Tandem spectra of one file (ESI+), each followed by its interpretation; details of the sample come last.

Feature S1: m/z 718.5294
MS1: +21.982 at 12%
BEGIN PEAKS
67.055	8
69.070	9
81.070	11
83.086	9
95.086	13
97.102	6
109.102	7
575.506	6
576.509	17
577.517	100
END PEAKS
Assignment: Fragments with one fitting formula: 109.102 C8H13+, 97.102 C7H13+, 95.086 C7H11+, 83.086 C6H11+, 81.070 C6H9+, 69.070 C5H9+, 67.055 C5H7+. Eluted at 590 s. CE 35.

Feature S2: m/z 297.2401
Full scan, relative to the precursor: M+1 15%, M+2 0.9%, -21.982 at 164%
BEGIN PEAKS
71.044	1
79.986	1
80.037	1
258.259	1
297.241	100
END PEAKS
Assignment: Ion formula C16H34NaO3+; adduct and structure open. Another ion of the same compound would help confirm this. Eluted at 588 s. CE 35.

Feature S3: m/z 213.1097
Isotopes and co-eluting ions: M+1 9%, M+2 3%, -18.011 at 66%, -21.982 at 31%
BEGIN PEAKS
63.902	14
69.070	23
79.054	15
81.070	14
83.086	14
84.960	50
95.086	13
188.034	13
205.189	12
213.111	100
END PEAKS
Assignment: Ion formula C9H18NaO4+; adduct and structure open. Another ion of the same compound would help confirm this. Eluted at 585 s. CE 35.

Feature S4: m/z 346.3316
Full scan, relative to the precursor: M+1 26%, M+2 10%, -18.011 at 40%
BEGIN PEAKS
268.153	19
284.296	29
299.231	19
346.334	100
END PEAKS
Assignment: Ion formula C20H44NO3+; adduct and structure open. A better scan would help confirm this. Eluted at 593 s. CE 35.

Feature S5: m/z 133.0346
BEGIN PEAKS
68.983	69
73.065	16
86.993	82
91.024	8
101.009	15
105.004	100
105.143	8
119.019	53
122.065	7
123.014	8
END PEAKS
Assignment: Likely magnesium adduct ion: MgC3H9O4+. The spectrum may be mixed. Eluted at 586 s. CE 35.

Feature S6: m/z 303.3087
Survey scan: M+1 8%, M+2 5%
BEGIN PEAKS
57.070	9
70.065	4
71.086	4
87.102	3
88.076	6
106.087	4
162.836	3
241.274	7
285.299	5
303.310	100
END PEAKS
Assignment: Ion formula C18H40NO2+; adduct and structure open. The selected precursor is its M+1 isotope peak. Eluted at 592 s. CE 35.

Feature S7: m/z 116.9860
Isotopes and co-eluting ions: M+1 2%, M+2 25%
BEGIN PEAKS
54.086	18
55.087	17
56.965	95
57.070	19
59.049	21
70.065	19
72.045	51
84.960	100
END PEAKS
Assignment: Reads as inorganic or metal-containing ion. A better scan would help confirm this. Eluted at 592 s. CE 35.

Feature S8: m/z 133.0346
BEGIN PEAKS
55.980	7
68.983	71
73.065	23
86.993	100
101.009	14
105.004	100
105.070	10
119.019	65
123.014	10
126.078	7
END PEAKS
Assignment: Likely magnesium adduct ion: MgC3H9O4+. The spectrum may be mixed. Eluted at 591 s. CE 35.

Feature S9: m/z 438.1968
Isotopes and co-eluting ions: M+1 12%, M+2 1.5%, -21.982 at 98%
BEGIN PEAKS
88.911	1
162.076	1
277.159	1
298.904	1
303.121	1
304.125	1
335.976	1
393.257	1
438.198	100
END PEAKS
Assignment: Best ion formula, uncertain: C24H30NaO6+. The selected precursor is its M+1 isotope peak. Eluted at 592 s. CE 35.

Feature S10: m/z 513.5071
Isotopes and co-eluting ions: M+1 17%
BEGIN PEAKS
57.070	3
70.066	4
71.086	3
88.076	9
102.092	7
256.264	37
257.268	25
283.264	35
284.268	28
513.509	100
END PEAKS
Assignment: Ion formula C32H66NO3+; adduct and structure open. The selected precursor is its M+1 isotope peak. Eluted at 590 s. CE 35.

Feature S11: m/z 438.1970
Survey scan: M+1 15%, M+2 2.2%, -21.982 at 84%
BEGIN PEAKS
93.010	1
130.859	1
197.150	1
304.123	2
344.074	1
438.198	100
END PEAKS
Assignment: Best ion formula, uncertain: C24H30NaO6+. The selected precursor is its M+1 isotope peak. Eluted at 587 s. CE 35.

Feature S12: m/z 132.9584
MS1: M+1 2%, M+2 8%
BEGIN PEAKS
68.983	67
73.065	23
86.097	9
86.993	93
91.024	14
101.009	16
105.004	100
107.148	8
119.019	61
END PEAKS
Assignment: No annotation. Eluted at 594 s. CE 35.

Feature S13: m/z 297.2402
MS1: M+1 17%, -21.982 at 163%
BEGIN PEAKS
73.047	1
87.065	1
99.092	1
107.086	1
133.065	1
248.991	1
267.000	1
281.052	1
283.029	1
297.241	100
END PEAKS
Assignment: Ion formula C16H34NaO3+; adduct and structure open. Another ion of the same compound would help confirm this. Eluted at 593 s. CE 35.

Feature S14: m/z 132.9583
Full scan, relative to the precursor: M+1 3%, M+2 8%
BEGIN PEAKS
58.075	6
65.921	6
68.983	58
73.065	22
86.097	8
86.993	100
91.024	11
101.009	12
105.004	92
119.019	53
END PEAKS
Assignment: Unassigned. Eluted at 588 s. CE 35.

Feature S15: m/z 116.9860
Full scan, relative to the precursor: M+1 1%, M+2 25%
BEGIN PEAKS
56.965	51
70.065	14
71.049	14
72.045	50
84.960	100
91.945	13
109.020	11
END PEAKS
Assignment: Reads as inorganic or metal-containing ion. A better scan would help confirm this. Eluted at 587 s. CE 35.

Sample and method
Species: Vibrio cholerae
Instrument: Thermo Fusion Orbitrap
This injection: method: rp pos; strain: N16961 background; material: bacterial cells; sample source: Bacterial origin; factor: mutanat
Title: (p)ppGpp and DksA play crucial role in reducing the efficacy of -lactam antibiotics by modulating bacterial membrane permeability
